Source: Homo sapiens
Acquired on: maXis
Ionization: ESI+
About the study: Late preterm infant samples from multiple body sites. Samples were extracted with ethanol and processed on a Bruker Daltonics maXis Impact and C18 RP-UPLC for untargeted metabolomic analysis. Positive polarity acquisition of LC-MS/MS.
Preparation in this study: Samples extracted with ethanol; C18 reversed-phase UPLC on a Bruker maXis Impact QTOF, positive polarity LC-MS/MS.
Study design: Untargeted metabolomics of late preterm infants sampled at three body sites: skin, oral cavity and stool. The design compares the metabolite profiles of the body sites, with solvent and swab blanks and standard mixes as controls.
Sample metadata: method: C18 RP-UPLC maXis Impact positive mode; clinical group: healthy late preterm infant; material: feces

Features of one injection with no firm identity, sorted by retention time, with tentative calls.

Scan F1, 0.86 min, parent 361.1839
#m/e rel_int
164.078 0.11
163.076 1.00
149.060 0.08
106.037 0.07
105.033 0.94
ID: Ion formula C20H26NO5+; adduct and structure open. The selected precursor is its M+1 isotope peak.

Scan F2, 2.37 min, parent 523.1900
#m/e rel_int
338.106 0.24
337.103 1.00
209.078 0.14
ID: Ranked ion formulas (unconfirmed): C24H31N2O11+ 0.10. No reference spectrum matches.

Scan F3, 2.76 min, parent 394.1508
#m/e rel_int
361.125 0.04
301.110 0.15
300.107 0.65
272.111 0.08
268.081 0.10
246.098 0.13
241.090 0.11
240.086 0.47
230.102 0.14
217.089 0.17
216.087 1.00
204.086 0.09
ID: No formula scored well. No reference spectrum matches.

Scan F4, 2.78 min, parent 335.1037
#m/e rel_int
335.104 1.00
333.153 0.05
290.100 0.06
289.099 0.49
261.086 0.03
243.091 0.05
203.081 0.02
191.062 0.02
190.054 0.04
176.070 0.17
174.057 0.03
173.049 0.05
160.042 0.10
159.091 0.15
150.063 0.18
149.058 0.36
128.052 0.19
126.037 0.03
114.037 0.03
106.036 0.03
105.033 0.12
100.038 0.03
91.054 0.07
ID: Losses from the precursor: CH2O2 to 289.099. Ranked ion formulas (unconfirmed): C16H19N2O4S+ 0.69. If right, neutral C16H18N2O4S, [M+H]+. Under C16H19N2O4S+: fragments: 289.099 C15H17N2O2S+, 261.086 C13H13N2O4+, 203.081 C11H11N2O2+, 190.054 C7H12NO3S+, 176.070 C10H10NO2+, 174.057 C7H12NO2S+, 160.042 C6H10NO2S+, 159.091 C10H11N2+, 149.058 C9H9O2+, 128.052 C6H10NS+, 126.037 C6H8NS+, 114.037 C5H8NS+, 105.033 C7H5O+, 100.038 C4H6NO2+, 91.054 C7H7+. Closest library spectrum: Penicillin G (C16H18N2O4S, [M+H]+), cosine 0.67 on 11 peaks; too weak to name it.

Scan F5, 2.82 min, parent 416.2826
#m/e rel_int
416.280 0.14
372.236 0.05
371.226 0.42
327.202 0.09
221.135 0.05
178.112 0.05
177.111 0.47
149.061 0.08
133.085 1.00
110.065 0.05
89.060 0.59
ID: C18H42NO9+; most likely C18H38O9 as [M+NH4]+. No structure assigned. Likely class: Organooxygen compounds.
Peaks: 89.060 C4H9O2+; 133.085 C6H13O3+; 149.061 C9H9O2+; 177.111 C8H17O4+; 327.202 C14H31O8+; 371.226 C16H35O9+; 416.280 C18H42NO9+ precursor
Structure candidates for C18H38O9 [M+NH4]+, most likely first: 0.41 3,6,9,12,15,18,21,24-octaoxahexacosan-1-ol, CCOCCOCCOCCOCCOCCOCCOCCOCCO; 0.59 other

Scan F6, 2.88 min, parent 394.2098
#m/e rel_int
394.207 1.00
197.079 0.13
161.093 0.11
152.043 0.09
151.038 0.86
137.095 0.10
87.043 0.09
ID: Ion formula probably C23H28N3O3+.
Peaks: 87.043 C4H7O2+; 137.095 C9H13O+; 151.038 C8H7O3+; 161.093 C6H13N2O3+; 394.207 C23H28N3O3+ precursor

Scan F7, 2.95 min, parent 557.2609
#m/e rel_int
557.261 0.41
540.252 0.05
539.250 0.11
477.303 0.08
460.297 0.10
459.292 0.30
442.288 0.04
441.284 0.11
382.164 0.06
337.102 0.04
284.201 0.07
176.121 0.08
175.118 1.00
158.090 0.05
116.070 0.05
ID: Losses from the precursor: H2O to 539.250. By mass alone: 116.070 C5H10NO2+. No formula scored well. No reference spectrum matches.

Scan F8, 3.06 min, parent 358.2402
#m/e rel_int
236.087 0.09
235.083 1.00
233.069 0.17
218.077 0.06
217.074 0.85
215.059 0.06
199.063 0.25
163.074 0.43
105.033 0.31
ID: Ion formula C15H36NO8+; adduct and structure open. A better scan would help confirm this. Some main peaks are unassigned, so the spectrum may be mixed.

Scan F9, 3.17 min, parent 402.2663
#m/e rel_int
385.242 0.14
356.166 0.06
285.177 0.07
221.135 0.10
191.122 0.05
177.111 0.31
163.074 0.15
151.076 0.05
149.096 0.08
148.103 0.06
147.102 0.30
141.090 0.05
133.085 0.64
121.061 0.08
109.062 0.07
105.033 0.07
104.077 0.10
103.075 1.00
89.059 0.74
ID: Likely COCCOCCOCCOCCOCCOCCOCCOCCO (C17H36O9, [M+NH4]+). Likely class: Organooxygen compounds.
Peaks: 89.059 C4H9O2+; 103.075 C5H11O2+ (*CCOCCOC); 105.033 C7H5O+; 133.085 C6H13O3+; 141.090 C8H13O2+; 147.102 C7H15O3+ (*CCOCCOCCOC); 149.096 C10H13O+; 151.076 C9H11O2+; 163.074 C10H11O2+; 177.111 C8H17O4+; 385.242 C17H37O9+
Structure candidates for C17H36O9 [M+NH4]+, most likely first: 0.75 COCCOCCOCCOCCOCCOCCOCCOCCO; 0.25 other

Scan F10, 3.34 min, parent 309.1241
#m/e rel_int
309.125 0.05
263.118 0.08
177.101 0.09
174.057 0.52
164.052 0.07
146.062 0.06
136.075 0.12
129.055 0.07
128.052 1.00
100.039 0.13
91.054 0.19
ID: Likely benzylpenilloic acid, CC1(C)SC(CNC(=O)Cc2ccccc2)NC1C(=O)O (C15H20N2O3S, [M+H]+). Likely class: Carboxylic acids and derivatives.
Peaks: 91.054 C7H7+ benzyl/tropylium; 100.039 C4H6NO2+; 128.052 C6H10NS+; 136.075 C8H10NO+ (*NC(=O)Cc1ccccc1); 146.062 C6H12NOS+; 164.052 C9H10NS+; 174.057 C7H12NO2S+ (*CC1NC(C(=O)O)C(C)(C)S1); 177.101 C10H13N2O+; 309.125 C15H21N2O3S+ precursor
Structure candidates for C15H20N2O3S [M+H]+, most likely first: 0.78 benzylpenilloic acid, CC1(C)SC(CNC(=O)Cc2ccccc2)NC1C(=O)O; 0.22 other

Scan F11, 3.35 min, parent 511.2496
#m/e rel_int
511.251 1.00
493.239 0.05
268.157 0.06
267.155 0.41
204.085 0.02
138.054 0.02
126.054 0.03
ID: Losses from the precursor: H2O to 493.239. Ranked ion formulas (unconfirmed): C21H39N2O12+ 0.39. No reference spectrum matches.

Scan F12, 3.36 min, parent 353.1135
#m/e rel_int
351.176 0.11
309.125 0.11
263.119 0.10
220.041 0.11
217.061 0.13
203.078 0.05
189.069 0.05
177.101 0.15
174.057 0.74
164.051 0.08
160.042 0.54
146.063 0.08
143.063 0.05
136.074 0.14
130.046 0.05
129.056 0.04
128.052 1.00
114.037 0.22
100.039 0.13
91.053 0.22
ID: [M+H]+ of C16H20N2O5S; best candidate, uncertain: Benzylpenicilloic acid, CC1(C)SC(C(NC(=O)Cc2ccccc2)C(=O)O)NC1C(=O)O. Likely class: Carboxylic acids and derivatives.
Peaks: 91.053 C7H7+; 100.039 C4H6NO2+; 114.037 C5H8NS+; 128.052 C6H10NS+; 136.074 C8H10NO+; 143.063 C6H11N2S+; 146.063 C6H12NOS+; 160.042 C6H10NO2S+; 164.051 C9H10NS+; 174.057 C7H12NO2S+; 177.101 C10H13N2O+; 217.061 C11H9N2O3+; 309.125 C15H21N2O3S+
Structure candidates for C16H20N2O5S [M+H]+, most likely first: 0.68 Benzylpenicilloic acid, CC1(C)SC(C(NC(=O)Cc2ccccc2)C(=O)O)NC1C(=O)O; 0.07 CC1(C)C(C(=O)O)N2C(=O)C(NC(=O)Cc3ccccc3)C2[SH]1O; 0.25 other

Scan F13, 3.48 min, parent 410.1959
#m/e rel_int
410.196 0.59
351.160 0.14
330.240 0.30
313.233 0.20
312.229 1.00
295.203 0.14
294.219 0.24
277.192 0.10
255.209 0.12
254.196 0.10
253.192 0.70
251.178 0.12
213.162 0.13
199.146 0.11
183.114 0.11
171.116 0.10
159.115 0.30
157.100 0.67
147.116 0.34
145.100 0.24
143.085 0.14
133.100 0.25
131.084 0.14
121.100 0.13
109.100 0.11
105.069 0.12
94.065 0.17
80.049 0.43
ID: Ion formula probably C21H32NO5S+. This ion alone may not settle the call.
Peaks: 80.049 C5H6N+; 94.065 C6H8N+; 105.069 C8H9+; 109.100 C8H13+; 121.100 C9H13+; 131.084 C10H11+; 133.100 C10H13+; 143.085 C11H11+; 145.100 C11H13+; 147.116 C11H15+; 157.100 C12H13+; 159.115 C12H15+; 171.116 C13H15+; 199.146 C15H19+; 213.162 C16H21+; 251.178 C19H23+; 253.192 C19H25+; 255.209 C19H27+; 330.240 C21H32NO2+; 351.160 C19H27O4S+; 410.196 C21H32NO5S+ precursor

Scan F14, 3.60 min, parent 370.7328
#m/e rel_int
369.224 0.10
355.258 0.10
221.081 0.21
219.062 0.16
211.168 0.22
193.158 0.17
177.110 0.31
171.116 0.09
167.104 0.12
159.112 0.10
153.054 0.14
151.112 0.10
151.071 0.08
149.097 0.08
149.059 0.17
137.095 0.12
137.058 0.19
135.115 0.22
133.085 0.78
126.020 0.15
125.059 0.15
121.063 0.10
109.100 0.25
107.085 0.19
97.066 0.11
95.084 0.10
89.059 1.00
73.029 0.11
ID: By mass alone: 97.066 C6H9O+, 89.059 C4H9O2+, 73.029 C3H5O2+. Possible markers: 89.059 (polyethylene glycol unit). No formula scored well. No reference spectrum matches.

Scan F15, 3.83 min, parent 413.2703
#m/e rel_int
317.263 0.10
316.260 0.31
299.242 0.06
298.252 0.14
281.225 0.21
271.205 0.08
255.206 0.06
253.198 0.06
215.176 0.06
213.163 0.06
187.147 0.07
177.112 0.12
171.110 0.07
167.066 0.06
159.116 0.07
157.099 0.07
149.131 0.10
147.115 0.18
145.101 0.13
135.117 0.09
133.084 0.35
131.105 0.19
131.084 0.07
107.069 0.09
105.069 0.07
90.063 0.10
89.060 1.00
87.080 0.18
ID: C19H41O9+; most likely C19H40O9 as [M+H]+. No structure assigned. Likely class: Organooxygen compounds. A better scan would help confirm this.
Peaks: 87.080 C5H11O+; 89.060 C4H9O2+; 105.069 C8H9+; 107.069 C4H11O3+; 131.084 C10H11+; 131.105 C7H15O2+; 133.084 C6H13O3+; 135.117 C10H15+; 145.101 C11H13+; 147.115 C11H15+; 149.131 C11H17+; 157.099 C12H13+; 159.116 C12H15+; 177.112 C8H17O4+; 187.147 C14H19+; 213.163 C16H21+
Structure candidates for C19H40O9 [M+H]+, most likely first: 0.09 CCCOCCOCCOCCOCCOCCOCCOCCOCCO; 0.03 CC(C)OCCOCCOCCOCCOCCOCCOCCOCCO; 0.88 other

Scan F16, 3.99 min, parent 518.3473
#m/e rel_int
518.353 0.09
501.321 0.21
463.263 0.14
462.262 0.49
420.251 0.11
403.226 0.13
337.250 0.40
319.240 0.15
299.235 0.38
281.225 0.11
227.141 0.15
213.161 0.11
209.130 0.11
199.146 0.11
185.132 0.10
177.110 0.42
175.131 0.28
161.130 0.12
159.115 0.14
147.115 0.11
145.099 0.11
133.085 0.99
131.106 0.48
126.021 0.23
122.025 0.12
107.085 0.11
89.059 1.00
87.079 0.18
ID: C23H52NO11+; most likely C23H48O11 as [M+NH4]+. No structure assigned. Likely class: Organooxygen compounds. A better scan would help confirm this.
Peaks: 87.079 C5H11O+; 89.059 C4H9O2+; 107.085 C8H11+; 131.106 C7H15O2+; 133.085 C6H13O3+; 147.115 C11H15+; 159.115 C12H15+; 175.131 C9H19O3+; 185.132 C14H17+; 199.146 C15H19+; 209.130 C16H17+; 227.141 C16H19O+; 281.225 C21H29+; 501.321 C23H49O11+; 518.353 C23H52NO11+ precursor
Structure candidates for C23H48O11 [M+NH4]+, most likely first: 0.18 CCCOCCOCCOCCOCCOCCOCCOCCOCCOCCOCCO; 0.15 CC(C)OCCOCCOCCOCCOCCOCCOCCOCCOCCOCCO; 0.67 other

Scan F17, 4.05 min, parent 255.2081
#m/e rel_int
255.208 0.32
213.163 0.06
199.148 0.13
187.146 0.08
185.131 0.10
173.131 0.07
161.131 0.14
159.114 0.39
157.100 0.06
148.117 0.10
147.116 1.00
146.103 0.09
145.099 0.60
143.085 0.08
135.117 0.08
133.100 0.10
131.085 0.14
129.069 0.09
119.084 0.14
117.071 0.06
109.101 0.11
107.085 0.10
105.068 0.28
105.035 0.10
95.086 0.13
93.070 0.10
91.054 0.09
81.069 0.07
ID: Ion formula probably C19H27+.
Peaks: 81.069 C6H9+; 91.054 C7H7+; 93.070 C7H9+; 95.086 C7H11+; 107.085 C8H11+; 109.101 C8H13+; 117.071 C9H9+; 119.084 C9H11+; 129.069 C10H9+; 131.085 C10H11+; 133.100 C10H13+; 135.117 C10H15+; 143.085 C11H11+; 147.116 C11H15+; 157.100 C12H13+; 161.131 C12H17+; 173.131 C13H17+; 185.131 C14H17+; 187.146 C14H19+; 199.148 C15H19+; 213.163 C16H21+; 255.208 C19H27+ precursor
Structure candidates for C19H30O2 [M+H-2H2O]+, most likely first: 0.07 Androsterone, CC12CCC3C(CCC4CC(O)CCC43C)C1CCC2=O; 0.06 CC12C=CCC1C1C(O)CC3CC(O)CCC3(C)C1CC2; 0.87 other

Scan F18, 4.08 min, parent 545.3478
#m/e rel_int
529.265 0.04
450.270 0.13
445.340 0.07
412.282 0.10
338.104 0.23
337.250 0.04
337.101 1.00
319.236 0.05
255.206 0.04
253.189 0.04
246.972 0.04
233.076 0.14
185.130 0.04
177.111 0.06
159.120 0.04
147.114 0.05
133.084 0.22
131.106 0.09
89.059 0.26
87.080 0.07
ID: Ion formula probably C25H53O12+. This ion alone may not settle the call. Some main peaks are unassigned, so the spectrum may be mixed.

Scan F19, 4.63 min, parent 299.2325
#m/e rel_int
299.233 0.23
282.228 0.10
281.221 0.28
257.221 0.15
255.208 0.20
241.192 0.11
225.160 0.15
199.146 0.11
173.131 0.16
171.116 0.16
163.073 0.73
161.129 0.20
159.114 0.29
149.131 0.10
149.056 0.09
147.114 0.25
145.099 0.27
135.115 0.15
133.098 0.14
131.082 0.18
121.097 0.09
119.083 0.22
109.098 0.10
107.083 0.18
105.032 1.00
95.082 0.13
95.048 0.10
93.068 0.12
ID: Losses from the precursor: H2O to 281.221, C2H2O to 257.221. No formula scored well. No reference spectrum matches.
